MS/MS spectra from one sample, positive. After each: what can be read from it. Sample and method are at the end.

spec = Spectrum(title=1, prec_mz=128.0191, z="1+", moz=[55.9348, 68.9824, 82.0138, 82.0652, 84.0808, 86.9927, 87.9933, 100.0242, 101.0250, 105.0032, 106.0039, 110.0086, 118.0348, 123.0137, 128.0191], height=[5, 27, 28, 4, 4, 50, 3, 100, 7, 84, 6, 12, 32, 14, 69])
Reads as magnesium adduct ion (MgC3H6NO3+). Retention 13 s.

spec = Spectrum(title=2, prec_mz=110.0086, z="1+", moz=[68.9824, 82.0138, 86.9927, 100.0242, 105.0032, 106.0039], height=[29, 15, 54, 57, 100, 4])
Reads as magnesium adduct ion (MgC3H4NO2+). Retention 13 s.

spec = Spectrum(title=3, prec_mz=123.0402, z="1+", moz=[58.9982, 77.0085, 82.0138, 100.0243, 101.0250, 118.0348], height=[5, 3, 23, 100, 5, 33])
Reads as magnesium adduct ion (MgC4H7N2O+). Retention 14 s.

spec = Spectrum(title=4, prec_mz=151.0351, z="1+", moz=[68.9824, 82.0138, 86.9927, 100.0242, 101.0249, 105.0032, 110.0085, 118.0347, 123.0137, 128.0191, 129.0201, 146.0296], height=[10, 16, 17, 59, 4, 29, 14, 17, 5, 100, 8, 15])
Reads as magnesium adduct ion (MgC5H7N2O2+). Retention 14 s.

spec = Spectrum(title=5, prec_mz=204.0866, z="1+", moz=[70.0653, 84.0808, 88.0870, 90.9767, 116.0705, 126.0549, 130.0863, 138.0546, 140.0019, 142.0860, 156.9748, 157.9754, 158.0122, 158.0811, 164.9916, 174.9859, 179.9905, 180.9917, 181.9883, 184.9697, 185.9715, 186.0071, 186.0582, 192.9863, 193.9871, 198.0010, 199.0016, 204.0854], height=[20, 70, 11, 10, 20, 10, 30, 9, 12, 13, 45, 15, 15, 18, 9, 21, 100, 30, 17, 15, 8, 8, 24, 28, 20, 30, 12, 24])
The ion is C8H14NO5+. A better scan would help confirm this. Much of the strong signal is not assigned to this ion. Retention 14 s.

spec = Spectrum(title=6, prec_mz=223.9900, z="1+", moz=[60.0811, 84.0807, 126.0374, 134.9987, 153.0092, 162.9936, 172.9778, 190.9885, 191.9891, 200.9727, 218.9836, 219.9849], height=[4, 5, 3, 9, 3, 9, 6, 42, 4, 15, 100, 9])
Reads as metal adduct ion. Retention 14 s.

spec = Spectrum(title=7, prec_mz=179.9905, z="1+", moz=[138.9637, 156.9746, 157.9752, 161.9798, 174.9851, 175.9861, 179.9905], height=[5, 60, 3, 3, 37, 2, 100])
Reads as inorganic or metal-containing ion. Retention 14 s.

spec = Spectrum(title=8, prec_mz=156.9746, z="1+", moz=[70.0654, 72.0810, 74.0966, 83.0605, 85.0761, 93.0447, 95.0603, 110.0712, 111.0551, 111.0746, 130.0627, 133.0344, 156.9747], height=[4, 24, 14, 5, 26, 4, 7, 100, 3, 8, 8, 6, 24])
No formula scored well. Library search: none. Retention 15 s.

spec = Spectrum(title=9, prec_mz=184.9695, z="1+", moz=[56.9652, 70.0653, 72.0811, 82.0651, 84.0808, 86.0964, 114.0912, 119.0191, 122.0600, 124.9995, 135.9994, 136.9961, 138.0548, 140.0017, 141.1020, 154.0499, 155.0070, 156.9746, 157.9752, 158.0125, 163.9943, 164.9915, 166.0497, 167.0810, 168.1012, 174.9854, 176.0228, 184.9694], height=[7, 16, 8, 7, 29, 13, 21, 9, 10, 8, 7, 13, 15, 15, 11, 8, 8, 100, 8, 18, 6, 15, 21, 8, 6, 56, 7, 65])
Precursor loses CO to 156.9746. No formula scored well. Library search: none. Retention 15 s.

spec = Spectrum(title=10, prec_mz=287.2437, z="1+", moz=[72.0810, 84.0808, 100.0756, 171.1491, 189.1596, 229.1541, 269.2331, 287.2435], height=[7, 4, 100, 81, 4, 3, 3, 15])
Likely N1,N12-Diacetylspermine, CC(=O)NCCCNCCCCNCCCNC(C)=O (C14H30N4O2, [M+H]+). Retention 18 s.
Peak formulas, by exact mass: m/z 287.2435 C14H31N4O2+ precursor; m/z 189.1596 C9H21N2O2+ (C5H10N2 lost); m/z 171.1491 C9H19N2O+ (piece *CCCCNCCCNC(C)=O); m/z 100.0756 C5H10NO+ (piece *CCCNC(C)=O); m/z 72.0810 C4H10N+
Chance of each structure for C14H30N4O2 [M+H]+: 0.73 N1,N12-Diacetylspermine, CC(=O)NCCCNCCCCNCCCNC(C)=O; 0.27 not listed

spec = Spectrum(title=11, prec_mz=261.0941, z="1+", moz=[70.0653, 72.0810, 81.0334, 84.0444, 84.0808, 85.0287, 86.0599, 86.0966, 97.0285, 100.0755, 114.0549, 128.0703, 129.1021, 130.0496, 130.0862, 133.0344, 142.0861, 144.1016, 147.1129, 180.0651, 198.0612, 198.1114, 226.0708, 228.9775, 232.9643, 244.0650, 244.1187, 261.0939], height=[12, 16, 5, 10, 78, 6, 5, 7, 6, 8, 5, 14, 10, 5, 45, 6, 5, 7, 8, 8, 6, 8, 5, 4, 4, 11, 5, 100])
Small ions: 142.0861 C7H12NO2+, 130.0862 C6H12NO2+, 130.0496 C5H8NO3+, 129.1021 C6H13N2O+, 114.0549 C5H8NO2+, 100.0755 C5H10NO+, 97.0285 C5H5O2+, 86.0966 C5H12N+, 86.0599 C4H8NO+, 85.0287 C4H5O2+, 84.0808 C5H10N+, 84.0444 C4H6NO+, 81.0334 C5H5O+, 72.0810 C4H10N+, 70.0653 C4H8N+. Formula candidates: C10H14N4NaO3+ 0.16. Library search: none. Retention 18 s.

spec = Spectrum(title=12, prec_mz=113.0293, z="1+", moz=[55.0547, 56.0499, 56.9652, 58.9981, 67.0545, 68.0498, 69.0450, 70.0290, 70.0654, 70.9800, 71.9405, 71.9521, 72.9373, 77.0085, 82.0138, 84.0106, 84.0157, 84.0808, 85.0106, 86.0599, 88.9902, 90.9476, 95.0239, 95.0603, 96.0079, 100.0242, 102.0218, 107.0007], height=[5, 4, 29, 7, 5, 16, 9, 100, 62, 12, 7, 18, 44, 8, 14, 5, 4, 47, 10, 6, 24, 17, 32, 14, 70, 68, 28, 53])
Small ions: 68.0498 C4H6N+. No formula scored well. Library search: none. Retention 19 s.

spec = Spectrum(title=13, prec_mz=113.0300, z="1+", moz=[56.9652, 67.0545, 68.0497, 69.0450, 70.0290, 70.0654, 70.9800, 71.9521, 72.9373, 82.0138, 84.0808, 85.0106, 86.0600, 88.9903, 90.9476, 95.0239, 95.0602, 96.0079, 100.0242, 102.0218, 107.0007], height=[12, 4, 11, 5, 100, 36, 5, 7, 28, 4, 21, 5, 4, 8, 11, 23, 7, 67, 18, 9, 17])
Small ions: 68.0497 C4H6N+. No formula scored well. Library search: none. Retention 19 s.

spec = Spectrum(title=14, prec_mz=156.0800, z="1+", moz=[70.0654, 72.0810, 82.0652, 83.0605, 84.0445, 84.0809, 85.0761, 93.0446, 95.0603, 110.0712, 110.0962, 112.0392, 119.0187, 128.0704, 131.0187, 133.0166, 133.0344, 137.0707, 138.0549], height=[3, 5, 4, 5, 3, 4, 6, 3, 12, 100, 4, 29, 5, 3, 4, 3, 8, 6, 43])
No formula scored well. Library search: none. Retention 20 s.

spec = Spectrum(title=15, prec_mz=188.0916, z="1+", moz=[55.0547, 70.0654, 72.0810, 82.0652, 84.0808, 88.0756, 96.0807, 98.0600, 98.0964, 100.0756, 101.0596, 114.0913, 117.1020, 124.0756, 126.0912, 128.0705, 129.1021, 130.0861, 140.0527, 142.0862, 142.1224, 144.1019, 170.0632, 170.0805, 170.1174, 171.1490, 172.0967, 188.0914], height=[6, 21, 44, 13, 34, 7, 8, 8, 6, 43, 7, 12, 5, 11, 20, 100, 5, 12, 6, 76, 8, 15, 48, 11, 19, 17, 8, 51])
C8H14NO4+; most likely C8H13NO4 as [M+H]+. No structure assigned. Retention 20 s.
Peak formulas, by exact mass: m/z 188.0914 C8H14NO4+ precursor; m/z 170.0805 C8H12NO3+ (H2O lost); m/z 144.1019 C7H14NO2+ (CO2 lost); m/z 142.0862 C7H12NO2+ (CH2O2 lost); m/z 130.0861 C6H12NO2+ (C2H2O2 lost); m/z 128.0705 C6H10NO2+ (C2H4O2 lost); m/z 126.0912 C7H12NO+ (CH2O3 lost); m/z 124.0756 C7H10NO+ (CH2O2 + H2O lost); m/z 114.0913 C6H12NO+ (C2H2O3 lost); m/z 101.0596 C5H9O2+ (C3H5NO2 lost); m/z 100.0756 C5H10NO+ (C3H4O3 lost); m/z 98.0964 C6H12N+ (C2H2O4 lost); m/z 98.0600 C5H8NO+ (C3H6O3 lost); m/z 96.0807 C6H10N+ (C2H4O4 lost); m/z 88.0756 C4H10NO+; m/z 84.0808 C5H10N+; m/z 82.0652 C5H8N+; m/z 72.0810 C4H10N+; m/z 70.0654 C4H8N+; m/z 55.0547 C4H7+

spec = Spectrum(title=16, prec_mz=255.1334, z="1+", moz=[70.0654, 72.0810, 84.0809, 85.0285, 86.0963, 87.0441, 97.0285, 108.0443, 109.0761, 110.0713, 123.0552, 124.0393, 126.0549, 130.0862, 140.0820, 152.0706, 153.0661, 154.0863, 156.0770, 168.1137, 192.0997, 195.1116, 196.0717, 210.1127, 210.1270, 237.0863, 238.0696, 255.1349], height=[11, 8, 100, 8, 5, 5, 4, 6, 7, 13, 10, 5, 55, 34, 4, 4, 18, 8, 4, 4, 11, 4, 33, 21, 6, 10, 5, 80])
C12H19N2O4+; most likely C12H18N2O4 as [M+H]+. No structure assigned. Retention 20 s.
Peak formulas, by exact mass: m/z 255.1349 C12H19N2O4+ precursor; m/z 210.1127 C11H16NO3+ (CH3NO lost); m/z 195.1116 C10H15N2O2+ (C2H4O2 lost); m/z 154.0863 C8H12NO2+; m/z 153.0661 C7H9N2O2+; m/z 152.0706 C8H10NO2+; m/z 130.0862 C6H12NO2+; m/z 126.0549 C6H8NO2+; m/z 124.0393 C6H6NO2+; m/z 123.0552 C6H7N2O+; m/z 109.0761 C6H9N2+; m/z 108.0443 C6H6NO+; m/z 87.0441 C4H7O2+; m/z 86.0963 C5H12N+; m/z 85.0285 C4H5O2+; m/z 84.0809 C5H10N+; m/z 72.0810 C4H10N+; m/z 70.0654 C4H8N+
Chance of each structure for C12H18N2O4 [M+H]+: 0.17 Pyridosine, Cc1cc(=O)c(O)cn1CCCCC(N)C(=O)O; 0.06 Furosine, NC(CCCCNCC(=O)c1ccco1)C(=O)O; 0.77 not listed

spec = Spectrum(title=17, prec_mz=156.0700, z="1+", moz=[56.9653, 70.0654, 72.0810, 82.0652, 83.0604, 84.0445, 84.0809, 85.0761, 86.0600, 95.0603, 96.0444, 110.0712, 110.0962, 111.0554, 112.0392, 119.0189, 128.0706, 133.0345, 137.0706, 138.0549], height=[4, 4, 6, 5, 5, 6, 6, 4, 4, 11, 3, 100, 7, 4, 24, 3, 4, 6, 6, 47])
Small ions: 110.0962 C7H12N+, 95.0603 C5H7N2+, 84.0809 C5H10N+, 83.0604 C4H7N2+, 82.0652 C5H8N+. No formula scored well. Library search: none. Retention 21 s.

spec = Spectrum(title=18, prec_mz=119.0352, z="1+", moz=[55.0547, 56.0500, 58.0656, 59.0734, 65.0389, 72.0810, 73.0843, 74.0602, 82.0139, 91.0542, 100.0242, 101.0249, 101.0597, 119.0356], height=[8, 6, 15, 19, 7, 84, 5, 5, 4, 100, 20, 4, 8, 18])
The ion is C5H3N4+. Another ion of the same compound would help confirm this. Retention 21 s.

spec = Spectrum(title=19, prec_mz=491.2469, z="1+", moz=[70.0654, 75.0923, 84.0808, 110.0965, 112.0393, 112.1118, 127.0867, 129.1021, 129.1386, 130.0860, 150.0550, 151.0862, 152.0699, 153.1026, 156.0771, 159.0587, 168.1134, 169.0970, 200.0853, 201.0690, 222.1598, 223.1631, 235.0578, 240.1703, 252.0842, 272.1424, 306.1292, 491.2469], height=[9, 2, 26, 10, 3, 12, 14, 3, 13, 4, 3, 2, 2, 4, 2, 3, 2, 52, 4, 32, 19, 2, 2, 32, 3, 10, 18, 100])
Small ions: 169.0970 C8H13N2O2+, 153.1026 C8H13N2O+, 130.0860 C6H12NO2+, 129.1386 C7H17N2+, 129.1021 C6H13N2O+, 127.0867 C6H11N2O+, 112.1118 C7H14N+, 112.0393 C5H6NO2+, 110.0965 C7H12N+, 84.0808 C5H10N+, 70.0654 C4H8N+. No formula scored well. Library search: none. Retention 22 s.

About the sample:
Organism or sample type: Mus musculus
MS platform: Q Exactive
Extract: methanol-water (1:1)
Time: post stress
Treatment: MV
Strain: C57BL/6N
Material: stool
Sleep: sleep deprivation
Latitude and longitude as deposited: 42.06 N, 87.67 W
Method: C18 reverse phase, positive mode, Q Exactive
Project: ONR Primary - Stool
Accession: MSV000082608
